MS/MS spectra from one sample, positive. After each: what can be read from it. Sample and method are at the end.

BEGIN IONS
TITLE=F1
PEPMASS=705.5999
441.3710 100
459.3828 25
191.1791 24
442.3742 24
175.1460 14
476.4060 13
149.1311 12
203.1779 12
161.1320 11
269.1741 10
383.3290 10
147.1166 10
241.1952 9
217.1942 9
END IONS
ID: Small ions: 149.1311 C11H17+, 147.1166 C11H15+. It comes off at 12.2 min.

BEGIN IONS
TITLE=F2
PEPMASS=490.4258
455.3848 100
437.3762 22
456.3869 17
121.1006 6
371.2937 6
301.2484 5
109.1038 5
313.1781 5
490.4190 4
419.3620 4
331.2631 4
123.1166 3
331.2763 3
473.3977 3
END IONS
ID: Candidate ion formulas, none certain: C31H56NO3+, score 0.70. If C31H56NO3+: fragment formulas: 455.3848 C31H51O2+, 437.3762 C31H49O+. It comes off at 12.4 min.

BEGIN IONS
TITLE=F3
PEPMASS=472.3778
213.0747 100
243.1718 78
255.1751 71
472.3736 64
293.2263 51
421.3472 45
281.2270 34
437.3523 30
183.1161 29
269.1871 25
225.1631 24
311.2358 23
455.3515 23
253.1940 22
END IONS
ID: Ion formula C30H50NO3+; adduct and structure open. A better scan would help confirm this. It comes off at 12.7 min.

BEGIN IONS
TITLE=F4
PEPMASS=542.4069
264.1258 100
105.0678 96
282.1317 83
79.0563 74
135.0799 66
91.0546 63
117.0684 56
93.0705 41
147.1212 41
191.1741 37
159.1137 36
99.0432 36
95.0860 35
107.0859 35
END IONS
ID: Small ions: 135.0799 C9H11O+, 99.0432 C5H7O2+. It comes off at 12.5 min.

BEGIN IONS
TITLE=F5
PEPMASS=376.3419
341.3034 100 C21H41O3+ loss of H2O + NH3
267.2673 73 C18H35O+
359.3137 23 C21H43O4+ loss of NH3
342.3063 15
95.0852 9 C7H11+
285.2759 8 C18H37O2+ loss of C3H9NO2
268.2695 8
97.1010 7 C7H13+
85.1010 7 C6H13+
249.2577 6
109.1002 6 C8H13+
123.1150 5
137.1315 5 C10H17+
111.1160 5 C8H15+
END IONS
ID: Likely formula C21H42O4 ([M+NH4]+, ion C21H46NO4+). It comes off at 12.2 min.

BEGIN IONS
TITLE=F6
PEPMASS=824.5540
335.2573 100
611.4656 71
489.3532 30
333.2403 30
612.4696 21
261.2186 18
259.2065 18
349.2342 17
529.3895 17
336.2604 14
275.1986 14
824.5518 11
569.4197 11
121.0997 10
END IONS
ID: Not annotated. It comes off at 12.4 min.

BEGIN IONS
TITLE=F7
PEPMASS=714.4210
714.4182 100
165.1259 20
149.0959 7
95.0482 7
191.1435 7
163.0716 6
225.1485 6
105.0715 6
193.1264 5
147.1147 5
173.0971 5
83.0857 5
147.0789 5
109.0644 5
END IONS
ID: Best ion formula, uncertain: C40H60NO10+. It comes off at 13.2 min.

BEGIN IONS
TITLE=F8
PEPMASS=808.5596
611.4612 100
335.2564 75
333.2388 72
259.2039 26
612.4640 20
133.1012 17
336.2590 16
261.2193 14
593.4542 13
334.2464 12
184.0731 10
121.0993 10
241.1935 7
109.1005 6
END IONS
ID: Small ions: 109.1005 C8H13+. It comes off at 12.4 min.

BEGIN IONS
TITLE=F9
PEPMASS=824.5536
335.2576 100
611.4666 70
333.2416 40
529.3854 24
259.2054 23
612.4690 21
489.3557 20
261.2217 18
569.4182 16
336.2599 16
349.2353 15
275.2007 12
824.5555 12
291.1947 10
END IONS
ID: No confident match or formula. It comes off at 12.5 min.

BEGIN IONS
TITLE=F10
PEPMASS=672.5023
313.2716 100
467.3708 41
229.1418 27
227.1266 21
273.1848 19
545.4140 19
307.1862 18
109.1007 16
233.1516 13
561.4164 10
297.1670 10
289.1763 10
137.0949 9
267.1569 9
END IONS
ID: Small ions: 109.1007 C8H13+. It comes off at 13.3 min.

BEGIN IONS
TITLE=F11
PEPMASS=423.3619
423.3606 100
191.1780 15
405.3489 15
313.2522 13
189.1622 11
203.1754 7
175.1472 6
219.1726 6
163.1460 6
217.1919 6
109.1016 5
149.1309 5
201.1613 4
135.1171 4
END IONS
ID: Ion formula C30H47O+; adduct and structure open. Possibly formed in the source. It comes off at 13.2 min.

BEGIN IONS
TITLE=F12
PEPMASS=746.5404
532.4686 100 C34H62NO3+
566.4752 47 C34H64NO5+
728.5302 44
514.4587 39
261.2212 29
260.2381 26
550.4812 21 C34H64NO4+
533.4823 20
694.5223 15
272.2557 14 C16H34NO2+
243.2086 13 C18H27+
231.2100 13 C17H27+
548.4587 12
352.2828 11 C21H38NO3+
END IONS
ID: Likely formula C40H75NO11 ([M+H]+, ion C40H76NO11+). It comes off at 12.3 min.

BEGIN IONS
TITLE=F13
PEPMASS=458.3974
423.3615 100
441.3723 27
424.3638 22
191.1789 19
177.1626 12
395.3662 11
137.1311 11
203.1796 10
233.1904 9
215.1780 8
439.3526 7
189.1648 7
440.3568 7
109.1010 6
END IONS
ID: Likely formula C30H48O2 ([M+NH4]+, ion C30H52NO2+). It comes off at 12.9 min.

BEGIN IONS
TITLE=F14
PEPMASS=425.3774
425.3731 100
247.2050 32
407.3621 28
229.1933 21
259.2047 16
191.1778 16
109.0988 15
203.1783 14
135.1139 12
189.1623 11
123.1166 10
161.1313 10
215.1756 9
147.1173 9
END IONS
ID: Ion formula C30H49O+; adduct and structure open. It comes off at 12.3 min.

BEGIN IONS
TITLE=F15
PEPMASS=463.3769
445.3641 100 C29H49O3+ loss of H2O
463.3779 83 C29H51O4+ (precursor)
229.1202 77 C15H17O2+
177.0900 41 C11H13O2+
85.0664 23
446.3680 21
429.2997 19
429.0899 18
167.0695 15 C9H11O3+
411.2841 13
403.3554 13 C27H47O2+ loss of C2H4O2
247.1351 12
427.3571 11
177.1635 8 C13H21+
END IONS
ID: Likely formula C29H50O4 ([M+H]+, ion C29H51O4+). It comes off at 12.7 min.
Chance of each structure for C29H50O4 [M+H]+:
Alpha-Tocospiro A, CC(=O)C1(O)C(C)=C(C)C(=O)C12CCC(C)(CCCC(C)CCCC(C)CCCC(C)C)O2 (0.13)
CC1=C(CCC(C)(O)CCCC(C)CCCC(C)CCCC(C)C)C(=O)C2(C)OC2(C)C1=O (0.05)
CC(=O)C12OC(C)(CCCC(C)CCCC(C)CCCC(C)C)CCC1(O)C(=O)C(C)=C2C (0.05)
none of these (0.77)

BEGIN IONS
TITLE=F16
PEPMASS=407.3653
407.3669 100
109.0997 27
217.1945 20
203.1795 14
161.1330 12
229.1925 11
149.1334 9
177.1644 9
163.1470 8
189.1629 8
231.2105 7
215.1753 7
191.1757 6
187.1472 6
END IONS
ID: Ion formula C30H47+; adduct and structure open. It comes off at 12.6 min.

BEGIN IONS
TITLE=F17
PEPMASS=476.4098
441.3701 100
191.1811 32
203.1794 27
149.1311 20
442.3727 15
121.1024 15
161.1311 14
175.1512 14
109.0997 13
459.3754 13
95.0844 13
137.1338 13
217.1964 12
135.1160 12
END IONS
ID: Ion formula C30H54NO3+; adduct and structure open. This ion alone may not settle the call. It comes off at 12.2 min.

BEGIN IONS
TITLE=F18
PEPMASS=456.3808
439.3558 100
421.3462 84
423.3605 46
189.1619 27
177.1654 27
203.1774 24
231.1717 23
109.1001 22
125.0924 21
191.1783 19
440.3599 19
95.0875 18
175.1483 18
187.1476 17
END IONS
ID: Likely formula C30H46O2 ([M+NH4]+, ion C30H50NO2+). It comes off at 12.8 min.

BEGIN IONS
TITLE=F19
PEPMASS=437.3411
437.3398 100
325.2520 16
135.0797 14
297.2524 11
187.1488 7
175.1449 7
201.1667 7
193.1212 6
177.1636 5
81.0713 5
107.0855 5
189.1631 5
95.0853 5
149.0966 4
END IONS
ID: Ion formula C30H45O2+; adduct and structure open. This ion alone may not settle the call. It comes off at 12.9 min.

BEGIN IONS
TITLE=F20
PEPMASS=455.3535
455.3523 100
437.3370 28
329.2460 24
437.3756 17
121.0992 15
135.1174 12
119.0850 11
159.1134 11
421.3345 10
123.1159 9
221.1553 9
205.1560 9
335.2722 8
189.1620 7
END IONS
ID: Small ions: 123.1159 C9H15+, 119.0850 C9H11+. It comes off at 12.4 min.

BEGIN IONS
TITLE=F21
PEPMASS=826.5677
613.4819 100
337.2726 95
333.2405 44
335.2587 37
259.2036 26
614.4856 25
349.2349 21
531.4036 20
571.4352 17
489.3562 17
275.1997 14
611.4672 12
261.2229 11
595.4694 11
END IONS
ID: Unassigned. It comes off at 13.4 min.

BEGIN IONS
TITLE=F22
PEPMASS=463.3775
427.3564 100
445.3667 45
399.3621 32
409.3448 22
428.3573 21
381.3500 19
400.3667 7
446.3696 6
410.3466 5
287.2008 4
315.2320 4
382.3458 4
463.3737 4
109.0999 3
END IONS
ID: Likely formula C29H50O4 ([M+H]+, ion C29H51O4+). It comes off at 13.0 min.

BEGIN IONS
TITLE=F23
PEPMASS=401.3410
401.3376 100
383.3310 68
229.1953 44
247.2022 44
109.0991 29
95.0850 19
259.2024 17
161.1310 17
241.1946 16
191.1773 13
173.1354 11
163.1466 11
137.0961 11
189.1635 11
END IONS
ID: Ion formula C27H45O2+; adduct and structure open. It comes off at 12.4 min.

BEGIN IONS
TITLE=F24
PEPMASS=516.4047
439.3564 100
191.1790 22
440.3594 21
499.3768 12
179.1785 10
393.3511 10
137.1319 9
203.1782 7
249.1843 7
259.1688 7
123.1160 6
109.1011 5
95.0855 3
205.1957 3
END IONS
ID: Likely formula C32H50O4 ([M+NH4]+, ion C32H54NO4+). It comes off at 12.6 min.

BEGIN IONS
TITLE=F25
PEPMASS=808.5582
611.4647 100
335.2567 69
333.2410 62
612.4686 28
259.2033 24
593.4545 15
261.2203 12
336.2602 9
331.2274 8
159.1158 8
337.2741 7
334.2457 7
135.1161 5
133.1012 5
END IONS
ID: Small ions: 159.1158 C12H15+, 135.1161 C10H15+. It comes off at 12.5 min.

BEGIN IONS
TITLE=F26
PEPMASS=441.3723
441.3703 100 C30H49O2+ (precursor)
423.3595 55 C30H47O+ loss of H2O
127.1109 16 C8H15O+
424.3629 13
405.3493 10 C30H45+ loss of 2 H2O
201.1611 9
189.1622 6 C14H21+
175.1458 6
149.1314 6 C11H17+
247.2021 6
161.1332 5
191.1807 5
163.1484 5
187.1465 5 C14H19+
END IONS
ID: [M+H]+ of C30H48O2; a weak lead is Soyaspongenol C, CC1(C)C=CC2(C)CCC3(C)C(=CCC4C5(C)CCC(O)C(C)(CO)C5CCC43C)C2C1 or something close to it. It comes off at 13.2 min.
Chance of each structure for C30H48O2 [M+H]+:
Soyaspongenol C, CC1(C)C=CC2(C)CCC3(C)C(=CCC4C5(C)CCC(O)C(C)(CO)C5CCC43C)C2C1 (0.26)
CC1(C)CCC23CCC4(C)C(CCC5C6(C)CC(=O)CC(C)(C)C6CCC54C)C2C1OC3 (0.11)
allobetulone, CC1(C)CCC23CCC4(C)C(CCC5C6(C)CCC(=O)C(C)(C)C6CCC54C)C2C1OC3 (0.08)
none of these (0.55)

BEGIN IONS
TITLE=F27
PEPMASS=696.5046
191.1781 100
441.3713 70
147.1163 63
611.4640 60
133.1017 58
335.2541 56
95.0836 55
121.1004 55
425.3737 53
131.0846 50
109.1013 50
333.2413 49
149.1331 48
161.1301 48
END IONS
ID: Small ions: 147.1163 C11H15+, 131.0846 C10H11+. It comes off at 12.5 min.

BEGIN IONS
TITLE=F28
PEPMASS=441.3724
441.3689 100 C30H49O2+ (precursor)
423.3593 52 C30H47O+ loss of H2O
127.1117 14 C8H15O+
424.3625 10
405.3474 10 C30H45+ loss of 2 H2O
201.1617 9 C15H21+
149.1306 8 C11H17+
175.1461 7 C13H19+
189.1617 5 C14H21+
177.1622 5 C13H21+
217.1921 4
163.1475 4 C12H19+
191.1763 4
121.0989 4
END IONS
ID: [M+H]+ of C30H48O2; a weak lead is Soyaspongenol C, CC1(C)C=CC2(C)CCC3(C)C(=CCC4C5(C)CCC(O)C(C)(CO)C5CCC43C)C2C1 or something close to it. It comes off at 13.2 min.
Chance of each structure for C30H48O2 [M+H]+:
Soyaspongenol C, CC1(C)C=CC2(C)CCC3(C)C(=CCC4C5(C)CCC(O)C(C)(CO)C5CCC43C)C2C1 (0.26)
CC1(C)CCC23CCC4(C)C(CCC5C6(C)CC(=O)CC(C)(C)C6CCC54C)C2C1OC3 (0.11)
allobetulone, CC1(C)CCC23CCC4(C)C(CCC5C6(C)CCC(=O)C(C)(C)C6CCC54C)C2C1OC3 (0.08)
none of these (0.55)

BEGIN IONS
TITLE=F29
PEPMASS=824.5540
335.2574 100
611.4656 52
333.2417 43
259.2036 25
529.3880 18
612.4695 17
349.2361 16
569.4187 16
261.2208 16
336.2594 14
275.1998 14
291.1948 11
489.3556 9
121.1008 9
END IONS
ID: Not annotated. It comes off at 12.5 min.

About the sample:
Organism or sample type: Euphorbia acanthothamnos
Instrument: maXis
Study design: Pooled ethyl acetate extracts of 43 Euphorbia species from a botanical garden greenhouse were profiled by LC-MS/MS to compare specialized metabolite diversity across species and subgeneric clades. The design is a species survey with one pooled extract per species.
Material: whole plant, pooled specimens
Extract: ethyl acetate then acetonitrile
Setting: botanical garden greenhouse
Method: LC-MS/MS reverse phase C18, ESI positive, qTOF maXis II
Dataset: Metabolomic profiles of 43 Euphorbia species
